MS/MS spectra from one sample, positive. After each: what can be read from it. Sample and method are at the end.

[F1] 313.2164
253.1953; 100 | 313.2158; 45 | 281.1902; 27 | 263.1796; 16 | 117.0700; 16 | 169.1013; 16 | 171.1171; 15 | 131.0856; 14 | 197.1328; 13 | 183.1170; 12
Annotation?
Composition C21H29O2+; not identified further. This scan alone may not settle the call. Confidence 0.98. RT = 10.5 min.
Annotated peaks: 117.0700: C9H9+ | 131.0856: C10H11+ | 169.1013: C13H13+ | 171.1171: C13H15+ | 183.1170: C14H15+ | 197.1328: C15H17+ | 253.1953: C19H25+ (C2H4O2 lost) | 263.1796: C20H23+ (CH6O2 lost) | 281.1902: C20H25O+ (CH4O lost) | 313.2158: C21H29O2+ (precursor)

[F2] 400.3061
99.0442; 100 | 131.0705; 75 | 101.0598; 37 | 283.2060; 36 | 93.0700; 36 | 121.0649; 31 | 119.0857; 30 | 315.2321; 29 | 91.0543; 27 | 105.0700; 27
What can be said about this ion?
Likely formula C22H38O5 ([M+NH4]+, ion C22H42NO5+). Confidence 0.82. RT = 10.1 min.
Annotated peaks: 91.0543: C7H7+ | 93.0700: C7H9+ | 99.0442: C5H7O2+ | 101.0598: C5H9O2+ | 105.0700: C8H9+ | 119.0857: C9H11+ | 121.0649: C8H9O+ | 131.0705: C6H11O3+ | 283.2060: C20H27O+ | 315.2321: C21H31O2+ (CH11NO3 lost)

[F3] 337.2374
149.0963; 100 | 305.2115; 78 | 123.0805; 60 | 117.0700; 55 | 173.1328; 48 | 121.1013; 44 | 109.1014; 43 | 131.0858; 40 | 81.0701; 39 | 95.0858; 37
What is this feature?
Likely formula C20H32O4 ([M+H]+, ion C20H33O4+). Confidence 0.85. RT = 10.8 min.
Structure candidates for C20H32O4 [M+H]+, most likely first: methyl 17-methoxy-10-oxooctadeca-11,13,15-trienoate, COC(=O)CCCCCCCCC(=O)C=CC=CC=CC(C)OC 0.05 | methyl 16-methoxy-9-oxooctadeca-10,12,14-trienoate, CCC(C=CC=CC=CC(=O)CCCCCCCC(=O)OC)OC 0.05 | 16-methoxy-9-oxononadeca-10,12,14-trienoic acid, CCCC(C=CC=CC=CC(=O)CCCCCCCC(=O)O)OC 0.04 | none of these 0.86
Annotated peaks: 81.0701: C6H9+ | 95.0858: C7H11+ | 109.1014: C8H13+ | 117.0700: C9H9+ | 131.0858: C10H11+ | 149.0963: C10H13O+ | 173.1328: C13H17+ | 305.2115: C19H29O3+ (CH4O lost)

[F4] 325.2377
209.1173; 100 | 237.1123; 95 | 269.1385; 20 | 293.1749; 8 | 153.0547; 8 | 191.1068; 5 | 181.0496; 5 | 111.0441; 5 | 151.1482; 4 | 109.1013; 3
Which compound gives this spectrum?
Likely formula C19H32O4 ([M+H]+, ion C19H33O4+). Some main peaks are unassigned, so the spectrum may be mixed. RT = 10.0 min

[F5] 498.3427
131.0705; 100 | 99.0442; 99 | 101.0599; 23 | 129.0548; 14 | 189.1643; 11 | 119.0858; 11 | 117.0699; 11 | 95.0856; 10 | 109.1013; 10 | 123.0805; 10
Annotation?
Likely formula C27H44O7 ([M+NH4]+, ion C27H48NO7+). Confidence 0.72. RT = 10.8 min.
Annotated peaks: 95.0856: C7H11+ | 99.0442: C5H7O2+ | 101.0599: C5H9O2+ | 109.1013: C8H13+ | 117.0699: C9H9+ | 119.0858: C9H11+ | 129.0548: C6H9O3+ | 131.0705: C6H11O3+ | 189.1643: C14H21+

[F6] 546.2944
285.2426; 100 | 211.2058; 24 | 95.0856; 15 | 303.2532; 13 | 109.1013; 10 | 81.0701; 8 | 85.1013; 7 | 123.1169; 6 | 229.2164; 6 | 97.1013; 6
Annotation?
Tentatively the lipid SQMG 14:0 (C23H44O11S, [M+NH4]+). Confidence 0.67. RT = 10.0 min.
Annotated peaks: 81.0701: C6H9+ | 85.1013: C6H13+ | 95.0856: C7H11+ | 97.1013: C7H13+ | 109.1013: C8H13+ | 123.1169: C9H15+ | 211.2058: C14H27O+ | 229.2164: C14H29O2+ | 285.2426: C17H33O3+ | 303.2532: C17H35O4+

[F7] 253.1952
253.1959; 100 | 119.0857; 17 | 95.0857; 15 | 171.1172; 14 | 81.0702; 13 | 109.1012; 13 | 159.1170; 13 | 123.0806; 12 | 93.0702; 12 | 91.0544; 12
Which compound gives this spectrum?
Best ion formula, uncertain: C19H25+. Confidence 0.84. RT = 10.6 min.
Annotated peaks: 81.0702: C6H9+ | 91.0544: C7H7+ | 93.0702: C7H9+ | 95.0857: C7H11+ | 109.1012: C8H13+ | 119.0857: C9H11+ | 159.1170: C12H15+ (C7H10 lost) | 171.1172: C13H15+ (C6H10 lost) | 253.1959: C19H25+ (precursor)

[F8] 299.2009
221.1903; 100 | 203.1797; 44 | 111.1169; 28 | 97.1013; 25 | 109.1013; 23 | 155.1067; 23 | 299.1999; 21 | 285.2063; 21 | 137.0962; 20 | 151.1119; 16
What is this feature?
Best ion formula, uncertain: C20H27O2+. Confidence 0.86. RT = 10.1 min.
Annotated peaks: 97.1013: C7H13+ | 109.1013: C8H13+ | 111.1169: C8H15+ | 151.1119: C10H15O+ | 155.1067: C9H15O2+ | 203.1797: C15H23+ (C5H4O2 lost) | 299.1999: C20H27O2+ (precursor)

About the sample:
Source: Pseudo-nitzschia cuspidata
MS platform: Q Exactive
Study design: Cultures of the diatom Pseudo-nitzschia cuspidata treated with jasmonic acid were analysed by LC-MS on a Q Exactive, alongside domoic acid and related standards, blanks and QC runs.
Method: Q Exactive
Treatment: jasmonic acid
Project: 220420 PcuspJA EnvMetabOrbi
